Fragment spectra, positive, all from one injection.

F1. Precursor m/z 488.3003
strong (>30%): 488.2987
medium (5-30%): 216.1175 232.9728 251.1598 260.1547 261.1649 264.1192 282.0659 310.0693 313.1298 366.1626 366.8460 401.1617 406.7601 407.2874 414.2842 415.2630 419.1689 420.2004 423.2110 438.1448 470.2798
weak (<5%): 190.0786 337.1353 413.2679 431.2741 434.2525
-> Ion formula probably C26H43NNaO6+. A better scan would help confirm this. Retention time: 216 s.

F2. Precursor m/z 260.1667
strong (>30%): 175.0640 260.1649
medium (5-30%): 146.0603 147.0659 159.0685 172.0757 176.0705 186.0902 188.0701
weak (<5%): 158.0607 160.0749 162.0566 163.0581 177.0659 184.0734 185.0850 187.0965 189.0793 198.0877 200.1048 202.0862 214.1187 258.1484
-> Probably not a sample metabolite as such: calcium adduct ion, CaC15H26N+. Confidence 0.70. Retention time: 217 s.

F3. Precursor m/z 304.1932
strong (>30%): 286.1813 [C18H24NO2+ loss of H2O]
medium (5-30%): 130.0635 [C9H8N+] 158.0588 [C10H8NO+] 159.0695 160.0741 [C10H10NO+] 175.0596 176.0690 [C10H10NO2+] 183.0658 184.0737 185.0872 186.0629 198.0927 240.1376 [C16H18NO+ loss of C2H8O2] 287.1835 304.1965
weak (<5%): 162.0512 212.1052 216.1081
-> Ion formula probably C18H26NO3+. Confidence 0.61. Retention time: 242 s.

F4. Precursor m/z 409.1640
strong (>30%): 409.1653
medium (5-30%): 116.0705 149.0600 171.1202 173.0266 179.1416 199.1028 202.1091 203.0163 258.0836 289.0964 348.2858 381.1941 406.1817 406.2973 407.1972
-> Composition C22H26NaO6+; not identified further. This ion alone may not settle the call. Retention time: 243 s.

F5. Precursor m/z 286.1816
strong (>30%): 159.0695 184.0775 [C12H10NO+] 198.0911 [C13H12NO+ loss of C5H12O] 286.1817
medium (5-30%): 146.0621 158.0630 160.0733 162.0575 170.0631 172.0770 [C11H10NO+] 175.0628 176.0582 183.0697 185.0821 186.0857 187.0626 188.0723 [C11H10NO2+ loss of C7H14] 197.0833 199.0963 200.0919 212.1060 [C14H14NO+ loss of C4H10O] 214.1127 226.1212 [C15H16NO+ loss of C3H8O]
weak (<5%): 103.0532 [C8H7+] 105.0558 120.0457 [C7H6NO+] 128.0452 132.0477 154.0607 156.0863 166.0638 173.0918 189.0694 221.9948 228.1379 [C15H18NO+ loss of C3H6O] 284.1783
-> [M+H]+ of C18H23NO2; best candidate, uncertain: 1-hydroxy-2-(non-1-en-1-yl)quinolin-4-one, CCCCCCCC=Cc1cc(=O)c2ccccc2n1O. Class: Quinolines and derivatives. Confidence 0.55. Retention time: 249 s.
Ranked candidates for C18H23NO2 [M+H]+: 1-hydroxy-2-(non-1-en-1-yl)quinolin-4-one, CCCCCCCC=Cc1cc(=O)c2ccccc2n1O 0.55; CCCCCC=CCc1c(C)c(O)c2ccccc2[n+]1[O-] 0.17; not listed 0.28

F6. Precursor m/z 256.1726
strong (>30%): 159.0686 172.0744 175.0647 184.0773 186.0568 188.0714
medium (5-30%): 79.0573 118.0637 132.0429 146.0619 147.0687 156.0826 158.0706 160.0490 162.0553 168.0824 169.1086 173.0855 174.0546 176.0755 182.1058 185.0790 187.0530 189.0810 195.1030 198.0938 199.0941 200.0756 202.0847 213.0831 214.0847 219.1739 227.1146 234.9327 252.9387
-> Ion formula probably C17H22NO+. Some main peaks are unassigned, so the spectrum may be mixed. Retention time: 253 s.

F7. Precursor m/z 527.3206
strong (>30%): 260.1639 261.1739 270.1852 272.1994
medium (5-30%): 173.0775 [C6H14NaO4+] 187.0508 189.0699 [C15H9+] 200.1752 201.1142 [C10H17O4+] 208.9263 211.1248 212.1262 255.2267 256.2548 258.1415 259.1506 271.1885 272.8932 273.2138 273.3041 274.1714 277.7796 288.1955 335.2897 [C20H40NaO2+] 357.1906 357.3140 358.2062 374.1841 381.2671 [C22H37O5+] 382.2600 403.6819 412.1009 462.3678 479.2543 527.3201 [C26H48NaO9+ (precursor)]
-> [M+Na]+ of C26H48O9; a weak lead is Rha-C10-C10, CCCCCCCC(CC(=O)O)OC(=O)CC(CCCCCCC)OC1OC(C)C(O)C(O)C1O or something close to it. A better scan would help confirm this. Confidence 0.53. Retention time: 269 s.
Ranked candidates for C26H48O9 [M+Na]+: Rha-C10-C10, CCCCCCCC(CC(=O)O)OC(=O)CC(CCCCCCC)OC1OC(C)C(O)C(O)C1O 0.53; not listed 0.47

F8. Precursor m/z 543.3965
strong (>30%): 270.1851 [C18H24NO+] 272.2016 [C18H26NO+]
medium (5-30%): 271.1908 273.2049 274.1856
-> Ion formula probably C36H51N2O2+. Confidence 0.82. Retention time: 276 s.

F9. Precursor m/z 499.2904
strong (>30%): 329.1573 353.2292 [C18H34NaO5+] 499.2849 [C24H44NaO9+ (precursor)]
medium (5-30%): 169.0445 183.0987 [C8H16NaO3+] 187.0641 211.1304 245.0332 302.1292 311.1221 330.1654 354.2292 357.1928 [C18H29O7+] 358.1939 391.1898 [C16H32NaO9+] 405.2060 [C17H34NaO9+ loss of C7H10] 451.7509
weak (<5%): 184.0966 269.1985
-> [M+Na]+ of C24H44O9; a weak lead is CCCCCCCC(CC(=O)O)OC(=O)CC(CCCCC)OC1OC(C)C(O)C(O)C1O or something close to it. Class: Fatty Acyls. Confidence 0.52. Retention time: 287 s.
Ranked candidates for C24H44O9 [M+Na]+: CCCCCCCC(CC(=O)O)OC(=O)CC(CCCCC)OC1OC(C)C(O)C(O)C1O 0.14; CCCCCCCC(CC(=O)OC(CCCCC)CC(=O)O)OC1OC(C)C(O)C(O)C1O (in silico) 0.05; not listed 0.81

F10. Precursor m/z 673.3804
strong (>30%): 315.1056 381.2600 673.3774 [C32H58NaO13+ (precursor)]
medium (5-30%): 211.1305 298.2145 316.1163 333.1238 357.1821 382.2586 392.3172 394.3333 503.2446 504.2465 527.3179 [C26H48NaO9+] 528.3275 669.4197 670.4180
weak (<5%): 169.0560 172.0722 254.0752 299.2188 313.1411 316.0127 319.2617 321.1550 331.1746 334.1576 348.0601 380.3309 383.2558 388.2707 395.3286 [C26H44NaO+] 417.2007 [C16H33O12+] 527.5925 615.1196 671.4362
-> [M+Na]+ of C32H58O13; a weak lead is Rha-Rha-C10-C10, CCCCCCCC(CC(=O)O)OC(=O)CC(CCCCCCC)OC1OC(C)C(O)C(O)C1OC1OC(C)C(O)C(O)C1O or something close to it. Class: Fatty Acyls. Confidence 0.60. Retention time: 289 s.
Ranked candidates for C32H58O13 [M+Na]+: Rha-Rha-C10-C10, CCCCCCCC(CC(=O)O)OC(=O)CC(CCCCCCC)OC1OC(C)C(O)C(O)C1OC1OC(C)C(O)C(O)C1O 0.60; CCCCCCCC(CC(=O)O)OC(=O)CC(CCCCCCC)OC1OC(C)C(O)C(OC2OC(C)C(O)C(O)C2O)C1O 0.06; CCCCCCCC(CC(=O)O)OC(=O)CC(CCCCCCC)OC1(OC2OC(C)C(O)C(O)C2O)COC(C)C(O)C1O 0.05; CCCCCC(C)C(CC(=O)O)OC(=O)CC(OC1OC(C)C(O)C(O)C1OC1OC(C)C(O)C(O)C1O)C(C)CCCCC 0.04; not listed 0.25

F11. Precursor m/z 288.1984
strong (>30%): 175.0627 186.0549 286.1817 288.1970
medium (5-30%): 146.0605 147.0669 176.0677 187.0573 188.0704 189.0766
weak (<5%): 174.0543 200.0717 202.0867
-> Probably not a sample metabolite as such: calcium adduct ion, CaC17H30N+. Confidence 0.56. Retention time: 299 s.

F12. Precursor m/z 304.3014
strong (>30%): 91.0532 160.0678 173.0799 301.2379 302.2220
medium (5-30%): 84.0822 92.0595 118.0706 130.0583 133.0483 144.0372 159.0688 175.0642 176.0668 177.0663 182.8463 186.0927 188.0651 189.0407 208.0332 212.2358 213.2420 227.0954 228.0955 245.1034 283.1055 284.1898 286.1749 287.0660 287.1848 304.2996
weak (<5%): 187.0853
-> Ion formula probably C21H38N+. Some main peaks are unassigned, so the spectrum may be mixed. Retention time: 302 s.

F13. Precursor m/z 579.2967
strong (>30%): 300.2333 301.1375 [C16H22NaO4+]
medium (5-30%): 188.0890 275.0447 288.1985 289.1972 [C22H25+] 296.1981 297.1203 298.2229 299.2095 301.2298 302.1370 314.2135 315.1973 [C20H27O3+] 335.2303 488.5349 575.3608 576.3812 577.3218
weak (<5%): 219.1831 286.1808 302.2477 307.0128 320.2646 385.2996 561.3807
-> Ion formula probably C32H44NaO8+. A better scan would help confirm this. Confidence 0.76. Retention time: 304 s.
Ranked candidates for C16H22O4 [2M+Na]+: Dibutyl phthalate, CCCCOC(=O)c1ccccc1C(=O)OCCCC 0.30; Diisobutyl phthalate, CC(C)COC(=O)c1ccccc1C(=O)OCC(C)C 0.10; not listed 0.60

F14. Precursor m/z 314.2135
strong (>30%): 159.0688 314.2123 [C20H28NO2+ (precursor)]
medium (5-30%): 146.0576 158.0595 [C10H8NO+] 160.0725 162.0545 [C9H8NO2+] 172.0754 [C11H10NO+] 174.0551 [C10H8NO2+] 175.0615 176.0647 184.0740 [C12H10NO+] 186.0780 188.0742 198.0931 [C13H12NO+] 312.2235
weak (<5%): 145.0563 147.0637 183.0690 185.0780 187.0939 199.0961 200.1028 202.0855 [C12H12NO2+] 203.0284 212.1026 214.1186 228.1271 240.1385 [C16H18NO+ loss of C4H10O] 263.1203 298.2181
-> Ion C20H28NO2+, likely [M+H]+ of C20H27NO2; structure open. Class: Quinolines and derivatives. Confidence 0.87. Retention time: 310 s.
Ranked candidates for C20H27NO2 [M+H]+: 2-((Z)-undec-4'-enyl)-4-hydroxyquinoline N-oxide, CCCCCCC=CCCCc1cc(O)c2ccccc2[n+]1[O-] 0.30; not listed 0.70

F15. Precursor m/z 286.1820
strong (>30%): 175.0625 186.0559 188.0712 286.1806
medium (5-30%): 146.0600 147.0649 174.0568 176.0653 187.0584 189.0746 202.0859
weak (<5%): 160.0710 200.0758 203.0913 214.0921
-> Probably not a sample metabolite as such: calcium adduct ion, CaC15H29NNa+. Confidence 0.79. Retention time: 312 s.

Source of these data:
Organism or sample type: Pseudomonas aeruginosa
Acquired on: microTOF LC
Genotype: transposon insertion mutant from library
Extract: ethyl acetate/methanol
Strain: PA14
Study: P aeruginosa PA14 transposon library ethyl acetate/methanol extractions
Tags: proteomics
